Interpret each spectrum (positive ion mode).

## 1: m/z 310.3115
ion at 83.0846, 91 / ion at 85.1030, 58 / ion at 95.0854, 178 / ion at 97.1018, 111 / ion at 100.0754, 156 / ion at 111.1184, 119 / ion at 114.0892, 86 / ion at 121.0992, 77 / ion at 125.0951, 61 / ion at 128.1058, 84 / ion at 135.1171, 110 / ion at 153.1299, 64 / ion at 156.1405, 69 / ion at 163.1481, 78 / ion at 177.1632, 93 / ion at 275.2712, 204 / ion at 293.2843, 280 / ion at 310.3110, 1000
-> Tentatively the lipid FA 20:1 amide (C20H39NO, [M+H]+). Elutes at 10.3 min.

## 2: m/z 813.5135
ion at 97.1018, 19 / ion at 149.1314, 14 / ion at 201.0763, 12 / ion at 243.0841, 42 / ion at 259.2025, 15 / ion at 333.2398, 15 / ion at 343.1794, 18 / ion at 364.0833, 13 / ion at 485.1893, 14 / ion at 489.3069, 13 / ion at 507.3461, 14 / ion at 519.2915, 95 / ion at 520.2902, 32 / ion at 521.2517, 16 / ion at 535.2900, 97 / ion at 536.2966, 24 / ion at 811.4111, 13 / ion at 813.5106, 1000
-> Best ion formula, uncertain: C45H74NaO11+. Confidence 0.69. Elutes at 10.3 min.
Peak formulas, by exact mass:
  97.1018: C7H13+
  149.1314: C11H17+
  201.0763: C9H13O5+
  243.0841: C9H16NaO6+
  259.2025: C16H28NaO+
  333.2398: C19H34NaO3+
  489.3069: C25H45O9+
  519.2915: C27H44NaO8+
  535.2900: C29H43O9+
  813.5106: precursor

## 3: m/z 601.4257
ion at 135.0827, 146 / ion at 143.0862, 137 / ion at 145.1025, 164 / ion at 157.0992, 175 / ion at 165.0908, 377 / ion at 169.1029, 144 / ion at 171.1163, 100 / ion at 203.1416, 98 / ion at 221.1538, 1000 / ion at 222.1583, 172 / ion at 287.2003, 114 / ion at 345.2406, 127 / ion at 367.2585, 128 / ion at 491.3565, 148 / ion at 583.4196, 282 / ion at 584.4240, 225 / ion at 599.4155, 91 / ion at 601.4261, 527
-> The ion is C40H57O4+. Likely class: Prenol lipids. A better scan would help confirm this. Confidence 0.96. Elutes at 10.4 min.
Peak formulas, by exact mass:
  143.0862: C11H11+
  165.0908: C10H13O2+
  171.1163: C13H15+
  221.1538: C14H21O2+
  287.2003: C19H27O2+
  584.4240: C40H56O3+•
  601.4261: precursor

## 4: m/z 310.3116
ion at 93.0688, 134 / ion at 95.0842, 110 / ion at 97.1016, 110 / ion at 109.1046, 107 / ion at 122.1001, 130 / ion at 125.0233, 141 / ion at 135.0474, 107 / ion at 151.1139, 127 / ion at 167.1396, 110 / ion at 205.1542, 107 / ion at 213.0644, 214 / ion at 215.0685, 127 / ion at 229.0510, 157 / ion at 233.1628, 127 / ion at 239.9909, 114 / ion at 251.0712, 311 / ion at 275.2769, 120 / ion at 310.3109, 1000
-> The ion is C20H40NO+. A better scan would help confirm this. Some main peaks are unassigned, so the spectrum may be mixed. Elutes at 10.4 min.

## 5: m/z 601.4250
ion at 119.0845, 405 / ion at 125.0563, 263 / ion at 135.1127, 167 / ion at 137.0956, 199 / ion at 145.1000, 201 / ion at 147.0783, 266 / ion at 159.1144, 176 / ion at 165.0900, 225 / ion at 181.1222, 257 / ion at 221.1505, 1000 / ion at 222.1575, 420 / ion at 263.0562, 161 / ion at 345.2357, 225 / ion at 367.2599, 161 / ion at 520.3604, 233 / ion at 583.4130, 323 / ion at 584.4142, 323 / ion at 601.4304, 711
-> Neutral losses: H2O to 583.4130. Fragments with one fitting formula: 135.1127 C5H15N2O2+. Formula: undetermined. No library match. Elutes at 10.4 min.

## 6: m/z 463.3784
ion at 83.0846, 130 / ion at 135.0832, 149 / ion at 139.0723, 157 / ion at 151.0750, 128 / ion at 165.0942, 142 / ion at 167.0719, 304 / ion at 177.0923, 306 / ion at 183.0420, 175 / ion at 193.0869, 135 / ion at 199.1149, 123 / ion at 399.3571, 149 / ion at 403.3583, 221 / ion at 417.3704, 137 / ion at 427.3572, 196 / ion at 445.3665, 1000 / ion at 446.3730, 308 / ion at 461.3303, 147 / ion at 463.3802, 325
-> Likely formula C29H50O4 ([M+H]+, ion C29H51O4+). Elutes at 10.4 min.

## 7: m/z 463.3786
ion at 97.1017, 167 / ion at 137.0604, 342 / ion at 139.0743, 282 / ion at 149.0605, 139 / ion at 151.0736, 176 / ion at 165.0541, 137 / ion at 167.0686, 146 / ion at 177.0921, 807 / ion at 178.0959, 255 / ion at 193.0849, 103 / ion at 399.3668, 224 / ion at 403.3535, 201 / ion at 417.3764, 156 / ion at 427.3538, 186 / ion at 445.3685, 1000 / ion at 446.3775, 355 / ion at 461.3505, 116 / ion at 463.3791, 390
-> Likely formula C29H50O4 ([M+H]+, ion C29H51O4+). Elutes at 10.4 min.

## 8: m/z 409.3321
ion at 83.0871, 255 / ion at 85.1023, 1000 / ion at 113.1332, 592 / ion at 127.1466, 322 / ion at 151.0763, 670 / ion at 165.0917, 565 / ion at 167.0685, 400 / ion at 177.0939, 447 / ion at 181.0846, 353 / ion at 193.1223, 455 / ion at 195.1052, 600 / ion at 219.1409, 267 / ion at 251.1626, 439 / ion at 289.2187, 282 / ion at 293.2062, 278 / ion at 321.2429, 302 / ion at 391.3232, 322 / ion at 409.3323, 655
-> Best ion formula, uncertain: C25H45O4+. A better scan would help confirm this. Elutes at 10.4 min.

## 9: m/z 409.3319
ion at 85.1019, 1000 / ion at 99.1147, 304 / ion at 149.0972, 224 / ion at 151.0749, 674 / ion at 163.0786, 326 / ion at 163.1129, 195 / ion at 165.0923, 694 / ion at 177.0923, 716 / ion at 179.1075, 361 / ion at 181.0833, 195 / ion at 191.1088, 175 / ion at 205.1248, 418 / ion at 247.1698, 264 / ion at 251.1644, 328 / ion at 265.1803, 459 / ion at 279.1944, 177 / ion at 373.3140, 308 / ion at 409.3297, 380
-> Best ion formula, uncertain: C25H45O4+. A better scan would help confirm this. Elutes at 10.4 min.

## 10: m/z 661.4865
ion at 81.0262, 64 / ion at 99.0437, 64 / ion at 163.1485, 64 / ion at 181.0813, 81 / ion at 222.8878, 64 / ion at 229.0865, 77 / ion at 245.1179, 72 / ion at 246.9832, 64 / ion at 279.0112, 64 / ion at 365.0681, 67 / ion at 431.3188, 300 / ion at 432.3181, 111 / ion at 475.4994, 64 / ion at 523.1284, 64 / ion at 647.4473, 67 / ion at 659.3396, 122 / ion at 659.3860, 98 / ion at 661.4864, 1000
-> Fragments with one fitting formula: 163.1485 C12H19+, 99.0437 C5H7O2+. Formula: undetermined. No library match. Elutes at 10.4 min.

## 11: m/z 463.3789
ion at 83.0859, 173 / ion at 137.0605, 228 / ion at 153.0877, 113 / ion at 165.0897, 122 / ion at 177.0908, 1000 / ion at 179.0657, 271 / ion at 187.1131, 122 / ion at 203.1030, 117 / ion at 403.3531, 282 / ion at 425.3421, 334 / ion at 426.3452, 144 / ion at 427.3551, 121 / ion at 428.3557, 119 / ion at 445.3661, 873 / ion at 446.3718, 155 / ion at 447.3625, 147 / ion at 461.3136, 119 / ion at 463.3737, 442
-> Best ion formula, uncertain: C29H51O4+. Elutes at 10.4 min.

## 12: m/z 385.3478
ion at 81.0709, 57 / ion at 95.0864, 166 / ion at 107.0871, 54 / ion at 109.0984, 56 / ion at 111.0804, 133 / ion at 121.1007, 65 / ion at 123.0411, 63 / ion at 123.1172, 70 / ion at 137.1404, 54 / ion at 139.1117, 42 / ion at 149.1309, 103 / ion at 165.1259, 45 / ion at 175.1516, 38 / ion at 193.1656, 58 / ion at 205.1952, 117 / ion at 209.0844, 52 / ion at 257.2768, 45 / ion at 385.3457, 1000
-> Best ion formula, uncertain: C27H45O+. A better scan would help confirm this. Elutes at 10.5 min.

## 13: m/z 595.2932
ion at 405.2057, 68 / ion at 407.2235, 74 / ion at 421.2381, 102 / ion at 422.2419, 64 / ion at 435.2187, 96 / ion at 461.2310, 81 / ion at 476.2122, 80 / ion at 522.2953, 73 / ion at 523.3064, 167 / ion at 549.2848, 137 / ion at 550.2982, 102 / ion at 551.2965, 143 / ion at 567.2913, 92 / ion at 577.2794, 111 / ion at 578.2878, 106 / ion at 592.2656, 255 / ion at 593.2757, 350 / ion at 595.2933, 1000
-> Likely formula C35H38N4O5 ([M+H]+, ion C35H39N4O5+). Elutes at 10.5 min.

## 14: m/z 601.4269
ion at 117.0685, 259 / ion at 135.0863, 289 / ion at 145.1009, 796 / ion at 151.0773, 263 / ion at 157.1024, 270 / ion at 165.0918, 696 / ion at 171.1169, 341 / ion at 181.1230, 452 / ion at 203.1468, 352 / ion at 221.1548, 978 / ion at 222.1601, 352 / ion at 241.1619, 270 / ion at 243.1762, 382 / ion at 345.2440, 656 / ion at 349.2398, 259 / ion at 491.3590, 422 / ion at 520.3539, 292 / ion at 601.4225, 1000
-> The ion is C40H57O4+. A better scan would help confirm this. Elutes at 10.5 min.

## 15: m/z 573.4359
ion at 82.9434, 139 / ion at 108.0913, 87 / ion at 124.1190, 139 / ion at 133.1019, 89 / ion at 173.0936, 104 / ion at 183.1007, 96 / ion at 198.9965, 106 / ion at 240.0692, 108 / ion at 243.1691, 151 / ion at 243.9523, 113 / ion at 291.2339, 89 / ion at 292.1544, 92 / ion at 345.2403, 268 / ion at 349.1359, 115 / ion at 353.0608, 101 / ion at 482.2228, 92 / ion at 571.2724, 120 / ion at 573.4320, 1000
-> Best ion formula, uncertain: C30H62NaO8+. This ion alone may not settle the call. Some main peaks are unassigned, so the spectrum may be mixed. Elutes at 10.5 min.

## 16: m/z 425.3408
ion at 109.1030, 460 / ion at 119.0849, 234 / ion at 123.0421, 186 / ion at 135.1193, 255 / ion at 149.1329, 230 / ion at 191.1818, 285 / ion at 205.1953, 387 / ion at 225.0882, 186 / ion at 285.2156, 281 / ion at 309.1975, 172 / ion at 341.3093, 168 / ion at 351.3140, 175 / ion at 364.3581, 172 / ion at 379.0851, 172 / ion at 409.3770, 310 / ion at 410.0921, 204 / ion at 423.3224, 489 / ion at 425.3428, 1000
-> Fragments with one fitting formula: 149.1329 C11H17+, 119.0849 C9H11+. Formula: undetermined. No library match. Elutes at 10.5 min.

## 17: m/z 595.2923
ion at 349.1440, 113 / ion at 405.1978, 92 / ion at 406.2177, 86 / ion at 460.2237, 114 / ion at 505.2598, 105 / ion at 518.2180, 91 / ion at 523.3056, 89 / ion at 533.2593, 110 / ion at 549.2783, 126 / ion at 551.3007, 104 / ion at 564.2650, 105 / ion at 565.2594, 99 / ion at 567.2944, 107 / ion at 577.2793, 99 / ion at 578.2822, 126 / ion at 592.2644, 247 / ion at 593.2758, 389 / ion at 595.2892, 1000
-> Best ion formula, uncertain: C35H39N4O5+. A better scan would help confirm this. Elutes at 10.5 min.

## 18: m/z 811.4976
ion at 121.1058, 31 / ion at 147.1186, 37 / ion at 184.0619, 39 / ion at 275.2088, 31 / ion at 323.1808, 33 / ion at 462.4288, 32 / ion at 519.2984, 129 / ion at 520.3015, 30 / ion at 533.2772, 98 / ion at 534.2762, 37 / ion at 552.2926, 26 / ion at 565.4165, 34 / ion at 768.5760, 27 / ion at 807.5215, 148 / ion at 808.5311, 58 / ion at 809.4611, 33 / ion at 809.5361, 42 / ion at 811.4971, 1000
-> Best ion formula, uncertain: C45H72NaO11+. A better scan would help confirm this. Elutes at 10.5 min.

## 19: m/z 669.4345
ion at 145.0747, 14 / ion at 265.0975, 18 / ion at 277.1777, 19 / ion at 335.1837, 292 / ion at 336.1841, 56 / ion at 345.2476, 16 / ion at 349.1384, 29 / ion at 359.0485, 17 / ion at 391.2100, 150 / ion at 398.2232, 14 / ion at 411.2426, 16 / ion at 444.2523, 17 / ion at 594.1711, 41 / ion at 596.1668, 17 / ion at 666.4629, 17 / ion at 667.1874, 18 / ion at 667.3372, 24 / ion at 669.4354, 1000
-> Best ion formula, uncertain: C40H61O8+. A better scan would help confirm this. Elutes at 10.5 min.

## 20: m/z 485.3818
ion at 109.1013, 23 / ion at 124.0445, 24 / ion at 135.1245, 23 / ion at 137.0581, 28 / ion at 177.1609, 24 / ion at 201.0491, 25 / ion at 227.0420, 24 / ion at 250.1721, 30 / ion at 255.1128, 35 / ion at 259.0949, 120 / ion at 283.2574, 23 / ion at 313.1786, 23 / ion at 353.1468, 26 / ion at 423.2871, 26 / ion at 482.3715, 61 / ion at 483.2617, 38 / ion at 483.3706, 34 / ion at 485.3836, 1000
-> Best ion formula, uncertain: C26H54NaO6+. This ion alone may not settle the call. Elutes at 10.6 min.

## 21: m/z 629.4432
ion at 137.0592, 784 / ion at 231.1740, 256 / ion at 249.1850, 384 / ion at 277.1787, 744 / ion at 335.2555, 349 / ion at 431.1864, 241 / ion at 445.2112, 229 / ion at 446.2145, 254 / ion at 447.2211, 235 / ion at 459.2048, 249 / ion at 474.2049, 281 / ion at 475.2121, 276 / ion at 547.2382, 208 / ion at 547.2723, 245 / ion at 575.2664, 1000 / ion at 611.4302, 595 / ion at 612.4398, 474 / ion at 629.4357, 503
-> Formula: undetermined. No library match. Elutes at 10.6 min.

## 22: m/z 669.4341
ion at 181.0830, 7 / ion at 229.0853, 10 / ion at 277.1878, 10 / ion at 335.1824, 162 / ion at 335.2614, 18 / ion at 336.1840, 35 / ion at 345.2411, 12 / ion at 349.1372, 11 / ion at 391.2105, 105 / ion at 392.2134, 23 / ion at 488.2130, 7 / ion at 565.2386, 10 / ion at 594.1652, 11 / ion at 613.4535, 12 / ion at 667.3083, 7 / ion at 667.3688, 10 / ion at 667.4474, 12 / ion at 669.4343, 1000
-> Best ion formula, uncertain: C40H61O8+. A better scan would help confirm this. Elutes at 10.6 min.

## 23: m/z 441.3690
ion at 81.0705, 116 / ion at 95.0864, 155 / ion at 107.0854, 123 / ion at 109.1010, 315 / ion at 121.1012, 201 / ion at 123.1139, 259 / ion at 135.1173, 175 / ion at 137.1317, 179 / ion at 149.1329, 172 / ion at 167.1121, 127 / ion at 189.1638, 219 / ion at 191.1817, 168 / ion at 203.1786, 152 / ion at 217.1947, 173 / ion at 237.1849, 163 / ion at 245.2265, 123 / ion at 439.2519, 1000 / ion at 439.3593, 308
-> Fragments with one fitting formula: 149.1329 C11H17+, 135.1173 C10H15+, 121.1012 C9H13+, 109.1010 C8H13+, 107.0854 C8H11+. Formula: undetermined. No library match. Elutes at 10.6 min.

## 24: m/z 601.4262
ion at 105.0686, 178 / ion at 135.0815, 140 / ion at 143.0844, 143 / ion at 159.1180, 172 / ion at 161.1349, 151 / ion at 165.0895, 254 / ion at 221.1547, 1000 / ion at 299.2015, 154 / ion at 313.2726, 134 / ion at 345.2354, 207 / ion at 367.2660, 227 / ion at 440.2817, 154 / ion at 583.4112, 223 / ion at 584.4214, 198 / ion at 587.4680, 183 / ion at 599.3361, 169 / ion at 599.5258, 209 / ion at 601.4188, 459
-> Best ion formula, uncertain: C40H57O4+. A better scan would help confirm this. Elutes at 10.6 min.

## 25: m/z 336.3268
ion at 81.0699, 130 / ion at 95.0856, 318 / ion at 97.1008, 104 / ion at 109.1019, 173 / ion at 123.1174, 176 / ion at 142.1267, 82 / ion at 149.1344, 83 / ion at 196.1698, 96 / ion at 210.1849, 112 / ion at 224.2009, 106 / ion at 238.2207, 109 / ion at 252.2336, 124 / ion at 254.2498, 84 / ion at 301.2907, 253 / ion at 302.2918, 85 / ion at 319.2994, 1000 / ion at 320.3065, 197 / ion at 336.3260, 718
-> Probably FA 22:2 amide, C22H41NO, as [M+H]+. Confidence 0.75. Elutes at 10.6 min.
Peak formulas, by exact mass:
  81.0699: C6H9+
  95.0856: C7H11+
  97.1008: C7H13+
  109.1019: C8H13+
  123.1174: C9H15+
  196.1698: C12H22NO+ (C10H20 lost)
  210.1849: C13H24NO+ (C9H18 lost)
  224.2009: C14H26NO+ (C8H16 lost)
  319.2994: C22H39O+ (NH3 lost)
  336.3260: precursor

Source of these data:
Organism or sample type: Citrus sinensis
MS platform: maXis 4G
Study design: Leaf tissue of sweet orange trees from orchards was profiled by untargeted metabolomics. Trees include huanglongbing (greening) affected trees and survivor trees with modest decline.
Preparation in this study: Leaves extracted with ethanol; LC-MS on a maXis 4G QTOF mass spectrometer.
This injection: method: maXis 4G LC-MS; extract: ethanol; material: leaf
Study: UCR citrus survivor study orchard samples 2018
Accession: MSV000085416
